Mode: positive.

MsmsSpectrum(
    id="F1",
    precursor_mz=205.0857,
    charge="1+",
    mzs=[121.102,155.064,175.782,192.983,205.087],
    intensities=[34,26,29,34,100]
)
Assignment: Ion formula C12H13O3+; adduct and structure open. A better scan would help confirm this. Observed at 517 s.

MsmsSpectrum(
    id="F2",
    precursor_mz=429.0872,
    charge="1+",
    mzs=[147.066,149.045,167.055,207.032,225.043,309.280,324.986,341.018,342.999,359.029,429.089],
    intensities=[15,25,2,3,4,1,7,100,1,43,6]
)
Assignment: Reads as siloxane background ion. Observed at 565 s.

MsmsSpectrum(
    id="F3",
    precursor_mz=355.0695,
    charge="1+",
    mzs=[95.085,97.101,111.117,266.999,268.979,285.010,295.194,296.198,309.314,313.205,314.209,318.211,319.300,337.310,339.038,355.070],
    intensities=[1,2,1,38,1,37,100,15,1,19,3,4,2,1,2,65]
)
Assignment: Reads as siloxane background ion. Observed at 530 s.

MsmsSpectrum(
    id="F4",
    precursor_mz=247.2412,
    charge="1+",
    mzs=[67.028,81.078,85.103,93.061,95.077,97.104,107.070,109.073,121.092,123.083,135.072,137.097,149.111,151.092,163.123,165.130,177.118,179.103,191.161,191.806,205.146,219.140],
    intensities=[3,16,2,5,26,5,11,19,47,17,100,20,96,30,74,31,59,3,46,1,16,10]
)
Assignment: Ion formula C18H31+; adduct and structure open. A better scan would help confirm this. Much of the strong signal is not assigned to this ion. Observed at 573 s.

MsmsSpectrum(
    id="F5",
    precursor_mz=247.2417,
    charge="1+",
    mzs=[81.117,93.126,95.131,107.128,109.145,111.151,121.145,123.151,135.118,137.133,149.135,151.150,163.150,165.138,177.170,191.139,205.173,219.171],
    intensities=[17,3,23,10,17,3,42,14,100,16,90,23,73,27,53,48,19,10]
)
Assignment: Best ion formula, uncertain: C18H31+. Possibly formed in the source. Much of the strong signal is not assigned to this ion. Observed at 563 s.

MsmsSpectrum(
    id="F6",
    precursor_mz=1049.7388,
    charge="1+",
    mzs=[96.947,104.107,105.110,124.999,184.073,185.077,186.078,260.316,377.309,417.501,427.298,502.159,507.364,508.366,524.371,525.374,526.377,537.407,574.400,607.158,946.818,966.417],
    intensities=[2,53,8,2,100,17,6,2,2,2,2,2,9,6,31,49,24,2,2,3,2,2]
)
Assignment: Best ion formula, uncertain: C52H109N2O14P2+. What was isolated is the M+2 isotope of that ion. Observed at 543 s.

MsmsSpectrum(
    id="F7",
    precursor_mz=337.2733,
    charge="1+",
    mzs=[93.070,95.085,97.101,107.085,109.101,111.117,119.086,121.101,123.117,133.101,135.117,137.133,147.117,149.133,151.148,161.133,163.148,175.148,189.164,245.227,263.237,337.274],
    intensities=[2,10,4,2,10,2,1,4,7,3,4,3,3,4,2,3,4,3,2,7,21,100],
    label=["C7H9+","C7H11+","C7H13+","C8H11+","C8H13+","C8H15+","C9H11+","C9H13+","C9H15+","C10H13+","C10H15+","C10H17+","C11H15+ (C10H22O3 lost)","C11H17+ (C10H20O3 lost)","C11H19+ (C10H18O3 lost)","C12H17+ (C9H20O3 lost)","C12H19+ (C9H18O3 lost)","C13H19+ (C8H18O3 lost)","C14H21+ (C7H16O3 lost)","C18H29+ (C3H8O3 lost)","C18H31O+ (C3H6O2 lost)","C21H37O3+ precursor"]
)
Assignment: Likely the lipid MG 18:2 (C21H38O4, [M+H-H2O]+). Observed at 511 s.

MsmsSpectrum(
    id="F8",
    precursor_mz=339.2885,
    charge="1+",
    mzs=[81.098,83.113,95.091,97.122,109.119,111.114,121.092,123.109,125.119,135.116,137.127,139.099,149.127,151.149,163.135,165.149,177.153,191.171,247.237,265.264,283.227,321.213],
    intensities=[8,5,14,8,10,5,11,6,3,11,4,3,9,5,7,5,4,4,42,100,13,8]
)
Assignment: Ion formula C21H39O3+; adduct and structure open. A better scan would help confirm this. Much of the strong signal is not assigned to this ion. Observed at 588 s.

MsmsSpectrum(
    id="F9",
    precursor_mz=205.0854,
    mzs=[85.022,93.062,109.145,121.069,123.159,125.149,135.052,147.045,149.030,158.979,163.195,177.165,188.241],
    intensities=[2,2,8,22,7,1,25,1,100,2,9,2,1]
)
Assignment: Ion formula C12H13O3+; adduct and structure open. A better scan would help confirm this. Much of the strong signal is not assigned to this ion. Observed at 576 s.

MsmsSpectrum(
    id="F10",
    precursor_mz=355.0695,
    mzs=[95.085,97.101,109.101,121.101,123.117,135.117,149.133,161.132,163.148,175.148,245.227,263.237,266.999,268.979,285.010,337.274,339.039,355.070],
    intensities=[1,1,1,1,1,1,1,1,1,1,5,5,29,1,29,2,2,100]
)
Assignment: Reads as siloxane background ion. A better scan would help confirm this. Observed at 510 s.

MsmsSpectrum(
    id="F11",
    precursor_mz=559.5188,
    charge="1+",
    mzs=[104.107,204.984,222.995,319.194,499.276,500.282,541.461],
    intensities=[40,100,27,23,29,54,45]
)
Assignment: Best ion formula, uncertain: C36H67N2O2+. A better scan would help confirm this. Observed at 508 s.

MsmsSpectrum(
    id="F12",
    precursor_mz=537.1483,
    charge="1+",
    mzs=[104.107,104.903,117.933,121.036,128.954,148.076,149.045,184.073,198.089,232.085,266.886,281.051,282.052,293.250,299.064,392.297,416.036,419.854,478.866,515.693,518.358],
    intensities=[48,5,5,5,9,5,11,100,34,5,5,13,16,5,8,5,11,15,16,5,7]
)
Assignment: By mass alone: 149.045 C5H9O5+, 104.107 C5H14NO+. Often a marker: 104.107 (choline); isomers are possible. Formula: undetermined. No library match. Observed at 522 s.

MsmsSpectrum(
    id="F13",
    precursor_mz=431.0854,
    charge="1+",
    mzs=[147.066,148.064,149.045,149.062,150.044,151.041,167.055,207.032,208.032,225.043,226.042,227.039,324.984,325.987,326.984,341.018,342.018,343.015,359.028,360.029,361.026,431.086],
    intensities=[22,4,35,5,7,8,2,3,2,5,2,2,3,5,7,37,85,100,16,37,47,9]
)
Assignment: Reads as metal adduct ion. Observed at 558 s.

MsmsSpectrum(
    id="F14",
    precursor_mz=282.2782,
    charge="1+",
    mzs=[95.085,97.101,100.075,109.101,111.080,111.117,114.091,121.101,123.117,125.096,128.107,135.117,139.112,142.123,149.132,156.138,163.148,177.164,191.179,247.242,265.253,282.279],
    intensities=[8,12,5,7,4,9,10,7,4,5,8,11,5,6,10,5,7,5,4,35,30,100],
    label=["C7H11+ (C11H25NO lost)","C7H13+ (C11H23NO lost)","C5H10NO+ (C13H26 lost)","C8H13+ (C10H23NO lost)","C7H11O+ (C11H25N lost)","C8H15+ (C10H21NO lost)","C6H12NO+ (C12H24 lost)","C9H13+ (C9H23NO lost)","C9H15+ (C9H21NO lost)","C8H13O+ (C10H23N lost)","C7H14NO+ (C11H22 lost)","C10H15+ (C8H21NO lost)","C9H15O+ (C9H21N lost)","C8H16NO+ (C10H20 lost)","C11H17+ (C7H19NO lost)","C9H18NO+ (C9H18 lost)","","","","C18H31+ (H2O + NH3 lost)","C18H33O+ (NH3 lost)","C18H36NO+ precursor"]
)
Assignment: A weak lead: FA 18:1 amide, C18H35NO, [M+H]+. Observed at 577 s.

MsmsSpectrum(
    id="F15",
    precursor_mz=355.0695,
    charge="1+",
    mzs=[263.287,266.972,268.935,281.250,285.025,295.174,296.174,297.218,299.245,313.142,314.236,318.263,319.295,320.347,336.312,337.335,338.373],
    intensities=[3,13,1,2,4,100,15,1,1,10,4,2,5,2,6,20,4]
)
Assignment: Reads as siloxane background ion. A better scan would help confirm this. Observed at 530 s.

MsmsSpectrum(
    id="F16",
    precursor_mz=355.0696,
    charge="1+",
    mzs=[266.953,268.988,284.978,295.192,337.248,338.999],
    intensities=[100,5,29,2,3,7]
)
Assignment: Reads as siloxane background ion. A better scan would help confirm this. Observed at 519 s.

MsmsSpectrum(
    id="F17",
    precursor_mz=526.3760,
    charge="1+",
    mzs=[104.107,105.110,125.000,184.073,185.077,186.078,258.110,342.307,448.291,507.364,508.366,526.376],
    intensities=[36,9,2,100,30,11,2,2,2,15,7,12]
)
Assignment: Ion formula C26H55NO7P+; adduct and structure open. What was isolated is the M+2 isotope of that ion. Observed at 537 s.

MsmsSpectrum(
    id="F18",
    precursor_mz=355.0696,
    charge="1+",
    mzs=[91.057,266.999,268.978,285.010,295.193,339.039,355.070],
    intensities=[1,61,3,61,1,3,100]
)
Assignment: Reads as siloxane background ion. Observed at 519 s.

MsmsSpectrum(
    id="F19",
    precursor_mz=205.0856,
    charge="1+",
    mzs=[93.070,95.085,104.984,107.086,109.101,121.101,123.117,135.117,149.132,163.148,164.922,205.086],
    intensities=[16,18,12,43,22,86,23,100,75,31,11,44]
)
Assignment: Ion formula C12H13O3+; adduct and structure open. Observed at 587 s.

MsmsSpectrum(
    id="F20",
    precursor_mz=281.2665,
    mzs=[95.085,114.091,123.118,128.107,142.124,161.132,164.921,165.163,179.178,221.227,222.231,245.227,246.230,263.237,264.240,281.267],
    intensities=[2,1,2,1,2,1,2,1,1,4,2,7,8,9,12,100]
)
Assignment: Ion formula C18H34NO+; adduct and structure open. What was isolated is the M+1 isotope of that ion. Observed at 530 s.

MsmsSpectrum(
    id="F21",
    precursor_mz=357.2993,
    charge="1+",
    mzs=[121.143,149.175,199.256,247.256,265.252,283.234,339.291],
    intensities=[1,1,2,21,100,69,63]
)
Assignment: A weak lead: MG 18:1, C21H40O4, [M+H]+. Observed at 586 s.

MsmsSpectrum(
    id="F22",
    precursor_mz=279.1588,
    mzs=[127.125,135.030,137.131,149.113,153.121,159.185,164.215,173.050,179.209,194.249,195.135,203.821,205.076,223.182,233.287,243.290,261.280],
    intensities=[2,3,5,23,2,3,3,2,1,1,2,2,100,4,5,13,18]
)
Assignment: Best ion formula, uncertain: C16H23O4+. A better scan would help confirm this. Much of the strong signal is not assigned to this ion. Observed at 504 s.

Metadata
Organism: Homo sapiens
Study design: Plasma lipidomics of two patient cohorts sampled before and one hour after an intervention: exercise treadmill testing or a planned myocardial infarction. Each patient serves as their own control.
Sample: method: LC-MS positive mode, Orbitrap Velos, CSH column; extract: modified Folch chloroform/methanol; material: plasma
Study: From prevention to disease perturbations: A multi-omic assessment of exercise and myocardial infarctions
